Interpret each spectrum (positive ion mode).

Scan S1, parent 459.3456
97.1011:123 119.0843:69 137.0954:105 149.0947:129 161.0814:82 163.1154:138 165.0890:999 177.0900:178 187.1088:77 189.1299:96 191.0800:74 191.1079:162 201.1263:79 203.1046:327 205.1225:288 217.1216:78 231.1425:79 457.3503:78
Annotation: The ion is C29H47O4+. Likely class: Prenol lipids. Confidence 1.00. Elutes at 439 s.
Candidates for C29H46O4 [M+H]+, with the chance of each: CC(=CCCC(C)CCCC(C)CCCC1(C)CCc2c(C)c(O)c(C)c(C)c2O1)C(=O)O (in silico): 0.14; Cc1c(C)c2c(c(C=O)c1O)CCC(C)(C(=O)CCC(C)CCCC(C)CCCC(C)C)O2: 0.10; something else: 0.76
Fragment ions: 217.1216 C14H17O2+; 205.1225 C13H17O2+; 203.1046 C13H15O2+; 201.1263 C14H17O+; 191.1079 C12H15O2+; 177.0900 C11H13O2+; 161.0814 C7H13O4+; 149.0947 C10H13O+; 137.0954 C9H13O+; 119.0843 C9H11+; 97.1011 C7H13+

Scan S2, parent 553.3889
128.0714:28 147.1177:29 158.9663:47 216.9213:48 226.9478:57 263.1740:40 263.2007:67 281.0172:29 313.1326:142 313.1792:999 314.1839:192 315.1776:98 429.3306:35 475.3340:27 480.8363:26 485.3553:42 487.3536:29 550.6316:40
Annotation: Best ion formula, uncertain: C30H58NaO5S+. Confidence 0.67. Elutes at 533 s.
Candidates for C30H58O5S [M+Na]+, with the chance of each: Didodecyl 3,3'-sulphinylbispropionate, CCCCCCCCCCCCOC(=O)CC[S+]([O-])CCC(=O)OCCCCCCCCCCCC: 0.35; something else: 0.65
Fragment ions: 313.1792 C15H30NaO3S+; 263.2007 C17H27O2+

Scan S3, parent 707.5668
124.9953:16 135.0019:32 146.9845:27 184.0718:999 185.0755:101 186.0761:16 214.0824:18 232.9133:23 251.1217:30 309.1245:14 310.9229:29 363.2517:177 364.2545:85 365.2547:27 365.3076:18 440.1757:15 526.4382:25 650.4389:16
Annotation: Likely the lipid PC O-30:1 (C38H76NO7P, [M+NH4]+). Confidence 0.71. Elutes at 470 s.
Fragment ions: 184.0718 C5H15NO4P+

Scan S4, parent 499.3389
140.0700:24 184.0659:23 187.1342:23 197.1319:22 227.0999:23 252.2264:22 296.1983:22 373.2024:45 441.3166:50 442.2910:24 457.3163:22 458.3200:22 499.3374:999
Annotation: Best ion formula, uncertain: C29H48NaO5+. This ion alone may not settle the call. Elutes at 428 s.

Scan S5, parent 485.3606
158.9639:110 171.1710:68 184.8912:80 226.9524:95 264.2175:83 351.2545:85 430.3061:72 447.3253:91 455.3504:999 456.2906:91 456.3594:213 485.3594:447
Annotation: Losses from the precursor: CH2O to 455.3504. Formula candidates: C31H49O4+ (score 0.29, explains 57%). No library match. Elutes at 532 s.

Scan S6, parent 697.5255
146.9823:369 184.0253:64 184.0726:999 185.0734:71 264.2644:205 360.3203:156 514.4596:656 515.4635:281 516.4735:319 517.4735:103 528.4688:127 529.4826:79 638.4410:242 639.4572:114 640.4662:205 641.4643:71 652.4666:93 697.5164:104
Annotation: Tentatively the lipid SM 34:4;O2 (C39H73N2O6P, [M+H]+). Confidence 0.58. Elutes at 503 s.
Fragment ions: 652.4666 C37H67NO6P+ (C2H7N lost); 641.4643 C35H66N2O6P+ (C4H8 lost); 640.4662 C36H67NO6P+ (C3H7N lost); 514.4596 C34H60NO2+; 184.0726 C5H15NO4P+

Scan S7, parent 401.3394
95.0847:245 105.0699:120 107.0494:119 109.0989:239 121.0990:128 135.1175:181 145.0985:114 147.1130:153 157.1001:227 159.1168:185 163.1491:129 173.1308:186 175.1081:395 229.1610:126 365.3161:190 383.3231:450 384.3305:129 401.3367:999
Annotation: The ion is C27H45O2+. Elutes at 480 s.

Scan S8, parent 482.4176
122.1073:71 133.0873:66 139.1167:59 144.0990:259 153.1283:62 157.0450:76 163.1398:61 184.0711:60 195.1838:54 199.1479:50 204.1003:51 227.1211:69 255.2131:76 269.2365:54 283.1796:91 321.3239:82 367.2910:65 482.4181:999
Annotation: By mass alone: 153.1283 C10H17O+. Formula: undetermined. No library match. Elutes at 410 s.

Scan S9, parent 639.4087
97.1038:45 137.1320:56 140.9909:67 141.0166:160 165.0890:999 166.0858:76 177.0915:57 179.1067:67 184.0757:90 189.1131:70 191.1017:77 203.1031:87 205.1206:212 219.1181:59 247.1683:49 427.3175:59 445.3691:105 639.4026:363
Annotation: Best ion formula, uncertain: C35H59O10+. Some main peaks are unassigned, so the spectrum may be mixed. Elutes at 389 s.

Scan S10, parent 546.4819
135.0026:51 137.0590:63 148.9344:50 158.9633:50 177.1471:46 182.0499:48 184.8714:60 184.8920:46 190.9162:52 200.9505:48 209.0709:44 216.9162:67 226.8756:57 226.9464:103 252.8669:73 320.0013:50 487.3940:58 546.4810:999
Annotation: Best ion formula, uncertain: C33H65NNaO3+. This scan alone may not settle the call. Elutes at 546 s.

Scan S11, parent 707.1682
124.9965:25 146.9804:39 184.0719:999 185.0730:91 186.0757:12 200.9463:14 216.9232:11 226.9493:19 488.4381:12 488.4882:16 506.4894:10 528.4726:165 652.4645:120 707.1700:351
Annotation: Reads as siloxane background ion. This scan alone may not settle the call. Confidence 0.93. Elutes at 514 s.

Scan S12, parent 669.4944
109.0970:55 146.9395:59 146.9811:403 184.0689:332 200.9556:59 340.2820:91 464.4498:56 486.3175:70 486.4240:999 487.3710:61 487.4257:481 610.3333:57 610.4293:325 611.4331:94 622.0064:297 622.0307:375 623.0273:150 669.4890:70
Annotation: Tentatively the lipid SM 30:1;O2 (C35H71N2O6P, [M+Na]+). Confidence 0.56. Elutes at 444 s.

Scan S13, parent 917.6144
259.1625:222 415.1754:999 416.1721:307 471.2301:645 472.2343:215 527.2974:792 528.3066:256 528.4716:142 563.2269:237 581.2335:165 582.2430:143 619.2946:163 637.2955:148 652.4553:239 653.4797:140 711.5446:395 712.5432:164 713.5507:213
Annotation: [M+H]+ of C56H84O10; best candidate, uncertain: CC(C)(C)c1cc(CCC(=O)OCC(CO)(COC(=O)CCc2cc(C(C)(C)C)c(O)c(C(C)(C)C)c2)COC(=O)CCc2cc(C(C)(C)C)c(O)c(C(C)(C)C)c2)cc(C(C)(C)C)c1O. This scan alone may not settle the call. Confidence 0.68. Elutes at 517 s.
Candidates for C56H84O10 [M+H]+, with the chance of each: CC(C)(C)c1cc(CCC(=O)OCC(CO)(COC(=O)CCc2cc(C(C)(C)C)c(O)c(C(C)(C)C)c2)COC(=O)CCc2cc(C(C)(C)C)c(O)c(C(C)(C)C)c2)cc(C(C)(C)C)c1O: 0.68; something else: 0.32
Fragment ions: 711.5446 C41H75O9+; 653.4797 C41H65O6+; 637.2955 C36H45O10+; 619.2946 C36H43O9+; 581.2335 C32H37O10+; 563.2269 C32H35O9+; 527.2974 C31H43O7+; 471.2301 C34H31O2+; 415.1754 C23H27O7+

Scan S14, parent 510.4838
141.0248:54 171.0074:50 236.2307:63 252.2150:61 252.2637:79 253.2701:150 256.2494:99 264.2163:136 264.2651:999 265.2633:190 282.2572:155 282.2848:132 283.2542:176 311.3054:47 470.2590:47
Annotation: Best ion formula, uncertain: C32H64NO3+. Some main peaks are unassigned, so the spectrum may be mixed. Elutes at 536 s.

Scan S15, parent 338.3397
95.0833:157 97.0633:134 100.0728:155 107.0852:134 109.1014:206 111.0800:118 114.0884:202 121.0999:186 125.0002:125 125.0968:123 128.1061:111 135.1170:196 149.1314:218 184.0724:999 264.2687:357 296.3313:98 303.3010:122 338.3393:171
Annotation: Losses from the precursor: H2O + NH3 to 303.3010. By mass alone: 135.1170 C10H15+, 109.1014 C8H13+. Formula: undetermined. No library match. Elutes at 495 s.

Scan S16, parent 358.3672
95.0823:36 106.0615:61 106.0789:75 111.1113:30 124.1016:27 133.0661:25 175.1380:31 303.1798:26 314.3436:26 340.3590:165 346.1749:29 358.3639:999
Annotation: Best ion formula, uncertain: C22H48NO2+. Elutes at 367 s.

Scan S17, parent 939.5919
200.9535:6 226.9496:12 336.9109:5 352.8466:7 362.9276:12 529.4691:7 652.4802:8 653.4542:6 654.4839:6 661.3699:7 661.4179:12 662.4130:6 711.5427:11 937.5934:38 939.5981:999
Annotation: Best ion formula, uncertain: C51H88O13P+. This scan alone may not settle the call. Elutes at 516 s.

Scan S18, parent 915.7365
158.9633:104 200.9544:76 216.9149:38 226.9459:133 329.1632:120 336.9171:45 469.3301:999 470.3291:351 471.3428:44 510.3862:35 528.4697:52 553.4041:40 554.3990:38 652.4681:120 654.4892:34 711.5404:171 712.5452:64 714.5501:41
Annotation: Best ion formula, uncertain: C58H100NaO6+. This scan alone may not settle the call. Confidence 0.74. Elutes at 532 s.
Candidates for C29H50O3 [2M+Na]+, with the chance of each: Tocopherylquinone, CC1=C(C)C(=O)C(CCC(C)(O)CCCC(C)CCCC(C)CCCC(C)C)=C(C)C1=O: 0.30; something else: 0.70

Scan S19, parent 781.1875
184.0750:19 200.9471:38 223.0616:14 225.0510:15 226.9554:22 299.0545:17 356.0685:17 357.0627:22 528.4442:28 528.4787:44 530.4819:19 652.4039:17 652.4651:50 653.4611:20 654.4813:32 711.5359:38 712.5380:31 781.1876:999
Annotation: Reads as siloxane background ion. This scan alone may not settle the call. Confidence 0.93. Elutes at 536 s.

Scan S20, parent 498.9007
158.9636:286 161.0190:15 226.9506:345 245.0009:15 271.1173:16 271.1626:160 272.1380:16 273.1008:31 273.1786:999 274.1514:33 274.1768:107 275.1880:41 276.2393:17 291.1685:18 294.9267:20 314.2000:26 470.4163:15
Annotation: Reads as inorganic or metal-containing ion. This scan alone may not settle the call. Confidence 0.78. Elutes at 546 s.

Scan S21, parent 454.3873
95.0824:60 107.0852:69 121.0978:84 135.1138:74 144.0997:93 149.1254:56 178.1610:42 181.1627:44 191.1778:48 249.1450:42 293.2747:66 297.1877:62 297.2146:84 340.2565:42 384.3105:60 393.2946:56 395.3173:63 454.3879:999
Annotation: The ion is C27H52NO4+. This scan alone may not settle the call. Elutes at 386 s.

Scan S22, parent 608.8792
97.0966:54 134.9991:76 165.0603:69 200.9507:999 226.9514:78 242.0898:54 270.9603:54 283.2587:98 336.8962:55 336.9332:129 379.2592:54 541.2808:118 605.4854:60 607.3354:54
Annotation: Reads as inorganic or metal-containing ion. Confidence 0.80. Elutes at 505 s.

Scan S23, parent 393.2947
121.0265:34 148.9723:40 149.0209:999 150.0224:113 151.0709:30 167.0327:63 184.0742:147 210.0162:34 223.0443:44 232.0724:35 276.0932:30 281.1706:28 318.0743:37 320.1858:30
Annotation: Ion C22H42NaO4+, likely [M+Na]+ of C22H42O4; structure open. Confidence 0.81. Elutes at 492 s.
Candidates for C22H42O4 [M+Na]+, with the chance of each: Dioctyl adipate, CCCCCCCCOC(=O)CCCCC(=O)OCCCCCCCC: 0.22; something else: 0.78

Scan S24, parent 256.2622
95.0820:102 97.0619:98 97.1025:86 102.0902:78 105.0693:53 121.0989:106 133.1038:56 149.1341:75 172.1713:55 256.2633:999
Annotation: Ion C16H34NO+, likely [M+H]+ of C16H33NO; structure open. Elutes at 423 s.

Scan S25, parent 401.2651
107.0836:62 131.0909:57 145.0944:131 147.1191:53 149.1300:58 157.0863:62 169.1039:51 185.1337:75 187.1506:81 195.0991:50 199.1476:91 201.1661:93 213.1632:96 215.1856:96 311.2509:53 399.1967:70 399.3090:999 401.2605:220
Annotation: Best ion formula, uncertain: C25H37O4+. This scan alone may not settle the call. Some main peaks are unassigned, so the spectrum may be mixed. Elutes at 413 s.

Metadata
Source given for the study: animalia
MS platform: maXis
Preparation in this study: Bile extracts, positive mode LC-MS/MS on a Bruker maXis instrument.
Material: bile
Method: positive mode LC-MS/MS, maXis
Title: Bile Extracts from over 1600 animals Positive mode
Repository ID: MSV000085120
